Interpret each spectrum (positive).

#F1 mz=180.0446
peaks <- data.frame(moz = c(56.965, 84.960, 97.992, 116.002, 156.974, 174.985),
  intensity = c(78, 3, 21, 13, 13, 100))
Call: Reads as calcium adduct ion (CaC6H10N3O+). (p = 0.59). Observed at 2.6 min.

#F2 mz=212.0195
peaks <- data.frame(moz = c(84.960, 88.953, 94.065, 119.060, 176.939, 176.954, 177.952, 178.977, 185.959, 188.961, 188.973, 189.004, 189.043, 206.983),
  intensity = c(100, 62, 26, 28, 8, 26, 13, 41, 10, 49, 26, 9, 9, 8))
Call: Likely inorganic or metal-containing ion. (p = 0.80). Observed at 2.6 min.

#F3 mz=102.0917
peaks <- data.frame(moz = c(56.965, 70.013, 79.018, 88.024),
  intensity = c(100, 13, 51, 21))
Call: Best ion formula, uncertain: C5H12NO+. Another ion of the same compound would help confirm this. Much of the strong signal is not assigned to this ion. Observed at 2.6 min.

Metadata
Instrument: Q Exactive Plus
Material: backyard soil
State: OK
Method: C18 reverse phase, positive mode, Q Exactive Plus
Setting: city: Binger
Extract: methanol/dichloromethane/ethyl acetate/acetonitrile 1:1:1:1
Dataset: Universtiy of Oklahoma USA soils 2019
Keywords: soil, citizen science
Accession: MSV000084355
